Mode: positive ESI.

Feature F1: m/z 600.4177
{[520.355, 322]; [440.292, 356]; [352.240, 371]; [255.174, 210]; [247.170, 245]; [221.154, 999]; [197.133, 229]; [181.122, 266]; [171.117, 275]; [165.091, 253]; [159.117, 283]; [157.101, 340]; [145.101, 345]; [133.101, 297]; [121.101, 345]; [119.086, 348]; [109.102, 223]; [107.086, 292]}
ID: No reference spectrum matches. Tentative formulas, best first: C36H59NO4P+ (100% of fragment height). Small ions: 171.117 C13H15+, 159.117 C12H15+, 157.101 C12H13+, 145.101 C11H13+, 133.101 C10H13+, 121.101 C9H13+, 119.086 C9H11+, 109.102 C8H13+, 107.086 C8H11+. Retention 485 s.

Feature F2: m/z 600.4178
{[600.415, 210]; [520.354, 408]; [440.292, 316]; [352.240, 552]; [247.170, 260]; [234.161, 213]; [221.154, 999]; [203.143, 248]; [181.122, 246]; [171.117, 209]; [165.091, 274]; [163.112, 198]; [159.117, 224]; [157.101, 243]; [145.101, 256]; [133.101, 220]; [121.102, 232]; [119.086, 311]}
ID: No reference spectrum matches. Tentative formulas, best first: C36H59NO4P+ (100% of fragment height). Small ions: 171.117 C13H15+, 159.117 C12H15+, 157.101 C12H13+, 145.101 C11H13+, 133.101 C10H13+, 121.102 C9H13+, 119.086 C9H11+. Retention 486 s.

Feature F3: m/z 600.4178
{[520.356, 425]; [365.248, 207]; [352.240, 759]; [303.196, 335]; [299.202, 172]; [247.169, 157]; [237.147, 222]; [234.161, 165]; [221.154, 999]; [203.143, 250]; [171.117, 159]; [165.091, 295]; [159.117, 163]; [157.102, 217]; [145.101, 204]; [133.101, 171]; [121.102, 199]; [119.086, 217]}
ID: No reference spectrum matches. Tentative formulas, best first: C36H59NO4P+ (95% of fragment height). Small ions: 171.117 C13H15+, 159.117 C12H15+, 157.102 C12H13+, 145.101 C11H13+, 133.101 C10H13+, 121.102 C9H13+, 119.086 C9H11+. Retention 487 s.

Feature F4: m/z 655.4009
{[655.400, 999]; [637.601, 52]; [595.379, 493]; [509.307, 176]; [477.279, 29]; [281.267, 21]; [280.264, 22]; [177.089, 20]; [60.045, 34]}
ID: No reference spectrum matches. Formula: undetermined. Losses from the precursor: C2H4O2 to 595.379. Small ions: 60.045 C2H6NO+. Retention 488 s.

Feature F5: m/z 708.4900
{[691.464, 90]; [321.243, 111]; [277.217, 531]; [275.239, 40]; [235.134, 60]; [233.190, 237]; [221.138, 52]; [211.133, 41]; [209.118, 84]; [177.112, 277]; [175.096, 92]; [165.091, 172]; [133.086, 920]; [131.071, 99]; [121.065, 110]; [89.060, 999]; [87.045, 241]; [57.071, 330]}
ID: Tentatively Octoxynol-11, CC(C)(C)CC(C)(C)c1ccc(OCCOCCOCCOCCOCCOCCOCCOCCOCCOCCOCCO)cc1 (C36H66O12, [M+NH4]+). Retention 488 s.
Structure candidates for C36H66O12 [M+NH4]+, most likely first: Octoxynol-11, CC(C)(C)CC(C)(C)c1ccc(OCCOCCOCCOCCOCCOCCOCCOCCOCCOCCOCCO)cc1: 0.57; CCCCCCCCc1ccc(OCCOCCOCCOCCOCCOCCOCCOCCOCCOCCOCCO)cc1: 0.08; not listed: 0.35
Peaks: 57.071: C4H9+; 87.045: C4H7O2+; 89.060: C4H9O2+; 121.065: C8H9O+; 131.071: C6H11O3+; 133.086: C6H13O3+; 165.091: C10H13O2+; 175.096: C8H15O4+; 177.112: C8H17O4+; 209.118: C12H17O3+; 211.133: C12H19O3+; 221.138: C10H21O5+; 233.190: C16H25O+; 235.134: C14H19O3+; 275.239: C19H31O+; 277.217: C18H29O2+; 321.243: C20H33O3+; 691.464: C36H67O12+ (loss of NH3)

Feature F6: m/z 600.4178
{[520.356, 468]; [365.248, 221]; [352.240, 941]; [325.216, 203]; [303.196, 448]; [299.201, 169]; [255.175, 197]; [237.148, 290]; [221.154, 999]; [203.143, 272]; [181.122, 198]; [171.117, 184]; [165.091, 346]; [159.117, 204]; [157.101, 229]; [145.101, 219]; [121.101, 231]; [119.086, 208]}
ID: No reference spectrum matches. Tentative formulas, best first: C36H59NO4P+ (100% of fragment height). Small ions: 171.117 C13H15+, 159.117 C12H15+, 157.101 C12H13+, 145.101 C11H13+, 121.101 C9H13+, 119.086 C9H11+. Retention 488 s.

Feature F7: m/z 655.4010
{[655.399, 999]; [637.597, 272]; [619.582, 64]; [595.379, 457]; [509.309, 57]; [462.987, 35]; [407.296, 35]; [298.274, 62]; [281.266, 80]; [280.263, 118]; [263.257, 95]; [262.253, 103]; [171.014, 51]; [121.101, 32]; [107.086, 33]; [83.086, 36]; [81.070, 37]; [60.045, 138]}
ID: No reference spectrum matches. Formula: undetermined. Losses from the precursor: C2H4O2 to 595.379. Small ions: 121.101 C9H13+, 107.086 C8H11+, 83.086 C6H11+, 81.070 C6H9+, 60.045 C2H6NO+. Retention 489 s.

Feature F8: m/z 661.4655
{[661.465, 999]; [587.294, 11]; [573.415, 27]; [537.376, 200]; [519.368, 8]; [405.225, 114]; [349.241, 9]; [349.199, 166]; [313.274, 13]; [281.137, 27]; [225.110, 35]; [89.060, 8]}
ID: [M+Na]+ of C37H66O8; a weak lead is CCCCCC(O)C=CC1C(O)CC(O)C1CC=CCC(=O)OCC(O)COC(=O)CCCCCCCCCCCCC(C)C or something close to it. Likely class: Fatty Acyls. Retention 489 s.
Structure candidates for C37H66O8 [M+Na]+, most likely first: CCCCCCCCCCCCCCCC(=O)OCC(O)COC(=O)CC=CCC1C(O)CC(O)C1C=CC(O)CCCCC: 0.30; CCCCCC(O)C=CC1C(O)CC(O)C1CC=CCC(=O)OCC(O)COC(=O)CCCCCCCCCCCCC(C)C: 0.09; CCCCCCCCCCCCCCCC(=O)OCC(CO)OC(=O)CC=CCC1C(O)CC(O)C1C=CC(O)CCCCC: 0.03; not listed: 0.58
Peaks: 225.110: C10H18NaO4+; 281.137: C13H22NaO5+; 313.274: C19H37O3+; 349.199: C18H30NaO5+; 405.225: C21H34NaO6+; 537.376: C29H54NaO7+ (loss of C8H12O); 661.465: C37H66NaO8+ precursor

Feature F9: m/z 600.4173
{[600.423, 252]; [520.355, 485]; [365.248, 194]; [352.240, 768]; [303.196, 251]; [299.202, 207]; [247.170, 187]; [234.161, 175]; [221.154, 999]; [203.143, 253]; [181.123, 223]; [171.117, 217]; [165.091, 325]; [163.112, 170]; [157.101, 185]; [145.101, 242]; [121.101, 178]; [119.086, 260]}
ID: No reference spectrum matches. Tentative formulas, best first: C36H59NO4P+ (100% of fragment height). Small ions: 171.117 C13H15+, 163.112 C11H15O+, 157.101 C12H13+, 145.101 C11H13+, 121.101 C9H13+, 119.086 C9H11+. Retention 490 s.

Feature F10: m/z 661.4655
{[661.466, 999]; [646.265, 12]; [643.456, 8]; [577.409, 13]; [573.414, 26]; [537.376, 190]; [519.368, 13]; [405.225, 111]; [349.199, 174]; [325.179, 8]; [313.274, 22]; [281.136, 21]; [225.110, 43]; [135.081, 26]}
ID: [M+Na]+ of C37H66O8; a weak lead is CCCCCC(O)C=CC1C(O)CC(O)C1CC=CCC(=O)OCC(O)COC(=O)CCCCCCCCCCCCC(C)C or something close to it. Likely class: Fatty Acyls. Retention 491 s.
Structure candidates for C37H66O8 [M+Na]+, most likely first: CCCCCCCCCCCCCCCC(=O)OCC(O)COC(=O)CC=CCC1C(O)CC(O)C1C=CC(O)CCCCC: 0.30; CCCCCC(O)C=CC1C(O)CC(O)C1CC=CCC(=O)OCC(O)COC(=O)CCCCCCCCCCCCC(C)C: 0.09; CCCCCCCCCCCCCCCC(=O)OCC(CO)OC(=O)CC=CCC1C(O)CC(O)C1C=CC(O)CCCCC: 0.03; not listed: 0.58
Peaks: 135.081: C9H11O+; 225.110: C10H18NaO4+; 281.136: C13H22NaO5+; 313.274: C19H37O3+; 349.199: C18H30NaO5+; 405.225: C21H34NaO6+; 537.376: C29H54NaO7+ (loss of C8H12O); 643.456: C37H64NaO7+ (loss of H2O); 661.466: C37H66NaO8+ precursor

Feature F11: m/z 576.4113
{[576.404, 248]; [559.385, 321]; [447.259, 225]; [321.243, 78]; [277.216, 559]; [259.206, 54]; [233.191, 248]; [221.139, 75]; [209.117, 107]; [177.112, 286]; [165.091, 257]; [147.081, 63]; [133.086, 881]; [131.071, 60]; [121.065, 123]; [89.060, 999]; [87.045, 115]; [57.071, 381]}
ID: Tentatively Anapoe-X-114, CC(C)(C)CC(C)(C)c1ccc(OCCOCCOCCOCCOCCOCCOCCOCCO)cc1 (C30H54O9, [M+NH4]+). Retention 492 s.
Structure candidates for C30H54O9 [M+NH4]+, most likely first: Anapoe-X-114, CC(C)(C)CC(C)(C)c1ccc(OCCOCCOCCOCCOCCOCCOCCOCCO)cc1: 0.54; CCCCCCCCc1ccc(OCCOCCOCCOCCOCCOCCOCCOCCO)cc1: 0.11; not listed: 0.35
Peaks: 57.071: C4H9+; 87.045: C4H7O2+; 89.060: C4H9O2+; 121.065: C8H9O+; 131.071: C6H11O3+; 133.086: C6H13O3+; 147.081: C10H11O+; 165.091: C10H13O2+; 177.112: C8H17O4+; 209.117: C12H17O3+; 221.139: C10H21O5+; 233.191: C16H25O+; 259.206: C18H27O+; 277.216: C18H29O2+; 447.259: C22H39O9+ (loss of C8H19N); 559.385: C30H55O9+ (loss of NH3)

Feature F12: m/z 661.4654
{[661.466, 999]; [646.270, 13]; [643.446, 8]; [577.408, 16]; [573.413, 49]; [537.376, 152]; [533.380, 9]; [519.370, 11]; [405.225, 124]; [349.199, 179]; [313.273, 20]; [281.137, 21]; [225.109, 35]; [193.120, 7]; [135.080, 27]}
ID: [M+Na]+ of C37H66O8; a weak lead is CCCCCC(O)C=CC1C(O)CC(O)C1CC=CCC(=O)OCC(O)COC(=O)CCCCCCCCCCCCC(C)C or something close to it. Likely class: Fatty Acyls. Retention 492 s.
Structure candidates for C37H66O8 [M+Na]+, most likely first: CCCCCCCCCCCCCCCC(=O)OCC(O)COC(=O)CC=CCC1C(O)CC(O)C1C=CC(O)CCCCC: 0.30; CCCCCC(O)C=CC1C(O)CC(O)C1CC=CCC(=O)OCC(O)COC(=O)CCCCCCCCCCCCC(C)C: 0.09; CCCCCCCCCCCCCCCC(=O)OCC(CO)OC(=O)CC=CCC1C(O)CC(O)C1C=CC(O)CCCCC: 0.03; not listed: 0.58
Peaks: 135.080: C9H11O+; 193.120: C10H18NaO2+; 225.109: C10H18NaO4+; 313.273: C19H37O3+; 349.199: C18H30NaO5+; 405.225: C21H34NaO6+; 519.370: C31H51O6+ (loss of C6H15NaO2); 533.380: C30H54NaO6+ (loss of C7H12O2); 661.466: C37H66NaO8+ precursor

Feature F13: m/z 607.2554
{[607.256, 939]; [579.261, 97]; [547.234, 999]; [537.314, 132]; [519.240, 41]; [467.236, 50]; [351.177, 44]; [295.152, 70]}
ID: Tentative composition C35H35N4O6+. Retention 492 s.
Structure candidates for C35H34N4O6 [M+H]+, most likely first: C=CC1=C(C)c2cc3[nH]c(cc4nc(cc5[nH]c(cc1n2)c(C)c5CCC(=O)O)C(C)=C4C=CC(=O)O)c(CCC(=O)O)c3C: 0.16; C=Cc1c(C)c2cc3nc(cc4[nH]c(cc5nc(cc1[nH]2)C(C)=C5CCC(=O)O)c(C)c4C=CC(=O)O)C(CCC(=O)O)=C3C: 0.11; not listed: 0.73
Peaks: 519.240: C32H31N4O3+ (loss of C3H4O3); 547.234: C33H31N4O4+ (loss of C2H4O2); 579.261: C34H35N4O5+ (loss of CO); 607.256: C35H35N4O6+ precursor

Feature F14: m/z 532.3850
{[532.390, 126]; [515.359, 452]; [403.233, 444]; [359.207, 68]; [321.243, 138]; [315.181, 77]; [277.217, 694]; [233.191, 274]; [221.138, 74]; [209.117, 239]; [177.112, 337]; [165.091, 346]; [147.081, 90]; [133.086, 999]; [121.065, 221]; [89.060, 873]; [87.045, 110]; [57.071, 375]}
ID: Likely CC(C)(C)CC(C)(C)c1ccc(OCCOCCOCCOCCOCCOCCOCCO)cc1 (C28H50O8, [M+NH4]+). Likely class: Benzene and substituted derivatives. Retention 493 s.
Structure candidates for C28H50O8 [M+NH4]+, most likely first: CC(C)(C)CC(C)(C)c1ccc(OCCOCCOCCOCCOCCOCCOCCO)cc1: 0.79; not listed: 0.21
Peaks: 57.071: C4H9+ (*C(C)(C)C); 87.045: C4H7O2+; 121.065: C8H9O+; 147.081: C10H11O+; 165.091: C10H13O2+; 209.117: C12H17O3+; 233.191: C16H25O+ (*CCOc1ccc(C(C)(C)CC(C)(C)C)cc1); 277.217: C18H29O2+ (*CCOCCOc1ccc(C(C)(C)CC(C)(C)C)cc1); 315.181: C16H27O6+; 359.207: C18H31O7+ (loss of C10H23NO); 403.233: C20H35O8+ (*c1ccc(OCCOCCOCCOCCOCCOCCOCCO)cc1); 515.359: C28H51O8+ (loss of NH3); 532.390: C28H54NO8+ precursor

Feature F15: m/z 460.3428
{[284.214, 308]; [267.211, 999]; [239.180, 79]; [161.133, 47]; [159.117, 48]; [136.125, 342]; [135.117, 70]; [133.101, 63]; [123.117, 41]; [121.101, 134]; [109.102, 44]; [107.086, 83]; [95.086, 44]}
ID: Tentative composition C28H46NO4+. Retention 493 s.
Structure candidates for C28H42O4 [M+NH4]+, most likely first: CCCCCC(=O)OC1(C(C)=O)CCC2C3C=C(C)C4=CC(O)CCC4(C)C3CCC21C: 0.14; not listed: 0.86
Peaks: 95.086: C7H11+; 107.086: C8H11+; 109.102: C8H13+; 121.101: C9H13+; 123.117: C9H15+; 133.101: C10H13+; 135.117: C10H15+; 159.117: C12H15+; 161.133: C12H17+; 239.180: C18H23+; 267.211: C20H27+ (loss of C8H19NO4); 284.214: C20H28O+•

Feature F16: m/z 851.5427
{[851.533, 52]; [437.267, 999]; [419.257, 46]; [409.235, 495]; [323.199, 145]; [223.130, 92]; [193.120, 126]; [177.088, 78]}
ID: Tentative composition C52H76NaO8+. Retention 494 s.
Peaks: 177.088: C9H14NaO2+; 193.120: C10H18NaO2+; 223.130: C11H20NaO3+; 323.199: C20H28NaO2+; 409.235: C24H34NaO4+; 437.267: C26H38NaO4+

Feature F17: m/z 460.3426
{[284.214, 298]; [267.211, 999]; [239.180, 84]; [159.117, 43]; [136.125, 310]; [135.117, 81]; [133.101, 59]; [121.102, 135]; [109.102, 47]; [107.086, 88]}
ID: Tentative composition C28H46NO4+. Retention 494 s.
Structure candidates for C28H42O4 [M+NH4]+, most likely first: CCCCCC(=O)OC1(C(C)=O)CCC2C3C=C(C)C4=CC(O)CCC4(C)C3CCC21C: 0.14; not listed: 0.86
Peaks: 107.086: C8H11+; 109.102: C8H13+; 121.102: C9H13+; 133.101: C10H13+; 135.117: C10H15+; 159.117: C12H15+; 239.180: C18H23+; 267.211: C20H27+ (loss of C8H19NO4); 284.214: C20H28O+•

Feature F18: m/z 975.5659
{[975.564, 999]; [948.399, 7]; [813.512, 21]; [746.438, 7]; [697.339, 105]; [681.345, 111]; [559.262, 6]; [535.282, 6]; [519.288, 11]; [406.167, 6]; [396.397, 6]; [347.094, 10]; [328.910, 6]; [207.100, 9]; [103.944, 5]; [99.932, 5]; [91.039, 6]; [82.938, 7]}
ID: Tentative composition C43H90N2NaO16P2+. Another ion of the same compound would help confirm this. Retention 494 s.

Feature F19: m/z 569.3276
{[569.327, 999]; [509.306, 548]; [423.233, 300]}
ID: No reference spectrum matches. Tentative formulas, best first: C25H49N2O12+ (100% of fragment height); C37H45O5+ (100% of fragment height). Losses from the precursor: C2H4O2 to 509.306. Retention 495 s.

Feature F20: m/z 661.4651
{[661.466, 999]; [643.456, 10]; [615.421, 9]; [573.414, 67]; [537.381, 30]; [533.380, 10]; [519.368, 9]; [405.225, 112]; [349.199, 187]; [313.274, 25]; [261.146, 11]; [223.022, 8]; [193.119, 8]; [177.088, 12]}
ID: C37H66NaO8+; most likely C37H66O8 as [M+Na]+. No structure assigned. Likely class: Fatty Acyls. Retention 495 s.
Structure candidates for C37H66O8 [M+Na]+, most likely first: CCCCCCCCCCCCCCCC(=O)OCC(O)COC(=O)CC=CCC1C(O)CC(O)C1C=CC(O)CCCCC: 0.17; CCCCCC(O)C=CC1C(O)CC(O)C1CC=CCC(=O)OCC(O)COC(=O)CCCCCCCCCCCCC(C)C: 0.15; not listed: 0.68
Peaks: 177.088: C9H14NaO2+; 223.022: C8H8NaO6+; 261.146: C14H22NaO3+; 313.274: C19H37O3+; 349.199: C18H30NaO5+; 405.225: C21H34NaO6+; 533.380: C30H54NaO6+ (loss of C7H12O2); 537.381: C31H53O7+ (loss of C6H13NaO); 643.456: C37H64NaO7+ (loss of H2O); 661.466: C37H66NaO8+ precursor

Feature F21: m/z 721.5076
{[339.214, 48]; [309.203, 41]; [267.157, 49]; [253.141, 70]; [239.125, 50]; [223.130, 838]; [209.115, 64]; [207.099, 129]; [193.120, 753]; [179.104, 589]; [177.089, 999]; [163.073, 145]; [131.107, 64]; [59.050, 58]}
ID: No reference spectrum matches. Tentative formulas, best first: C36H74NaO12+ (100% of fragment height). Small ions: 131.107 C7H15O2+, 59.050 C3H7O+. Retention 495 s.

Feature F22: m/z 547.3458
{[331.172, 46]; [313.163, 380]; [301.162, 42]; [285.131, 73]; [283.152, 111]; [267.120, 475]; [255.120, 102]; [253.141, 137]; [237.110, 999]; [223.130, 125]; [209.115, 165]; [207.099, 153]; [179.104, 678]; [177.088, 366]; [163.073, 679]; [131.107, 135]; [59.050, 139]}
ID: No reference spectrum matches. Formula: undetermined. Small ions: 131.107 C7H15O2+, 59.050 C3H7O+. Retention 495 s.

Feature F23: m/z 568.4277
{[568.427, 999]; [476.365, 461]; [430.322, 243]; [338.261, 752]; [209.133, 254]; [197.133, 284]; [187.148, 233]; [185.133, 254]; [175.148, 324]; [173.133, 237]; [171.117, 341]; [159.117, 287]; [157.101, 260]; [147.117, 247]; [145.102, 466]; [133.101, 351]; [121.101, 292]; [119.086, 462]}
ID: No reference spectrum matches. Tentative formulas, best first: C36H59NO2P+ (100% of fragment height). Small ions: 173.133 C13H17+, 171.117 C13H15+, 159.117 C12H15+, 157.101 C12H13+, 147.117 C11H15+, 145.102 C11H13+, 133.101 C10H13+, 121.101 C9H13+, 119.086 C9H11+. Retention 496 s.

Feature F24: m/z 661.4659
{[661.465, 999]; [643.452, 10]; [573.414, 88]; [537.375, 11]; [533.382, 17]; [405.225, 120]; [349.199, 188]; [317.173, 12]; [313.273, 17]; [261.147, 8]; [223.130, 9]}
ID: C37H66NaO8+; most likely C37H66O8 as [M+Na]+. No structure assigned. Likely class: Fatty Acyls. Retention 496 s.
Structure candidates for C37H66O8 [M+Na]+, most likely first: CCCCCCCCCCCCCCCC(=O)OCC(O)COC(=O)CC=CCC1C(O)CC(O)C1C=CC(O)CCCCC: 0.17; CCCCCC(O)C=CC1C(O)CC(O)C1CC=CCC(=O)OCC(O)COC(=O)CCCCCCCCCCCCC(C)C: 0.15; not listed: 0.68
Peaks: 223.130: C11H20NaO3+; 261.147: C14H22NaO3+; 313.273: C19H37O3+; 317.173: C17H26NaO4+; 349.199: C18H30NaO5+; 405.225: C21H34NaO6+; 537.375: C29H54NaO7+ (loss of C8H12O); 643.452: C37H64NaO7+ (loss of H2O); 661.465: C37H66NaO8+ precursor

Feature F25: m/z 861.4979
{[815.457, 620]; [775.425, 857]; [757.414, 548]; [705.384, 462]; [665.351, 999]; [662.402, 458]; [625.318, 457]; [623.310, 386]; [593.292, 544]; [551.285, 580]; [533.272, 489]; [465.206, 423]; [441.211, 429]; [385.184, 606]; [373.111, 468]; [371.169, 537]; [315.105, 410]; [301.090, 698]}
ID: Tentative composition C45H74NaO14+. Another ion of the same compound would help confirm this. Retention 497 s.
Peaks: 301.090: C11H18NaO8+; 315.105: C12H20NaO8+; 373.111: C14H22NaO10+; 385.184: C17H30NaO8+; 593.292: C29H46NaO11+; 623.310: C32H47O12+; 625.318: C30H50NaO12+; 815.457: C43H68NaO13+ (loss of C2H6O)

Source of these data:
Sample origin: Monarda punctata
Acquired on: Orbitrap Fusion
Setting: botanical garden, adult live plants
Material: flower
Dataset: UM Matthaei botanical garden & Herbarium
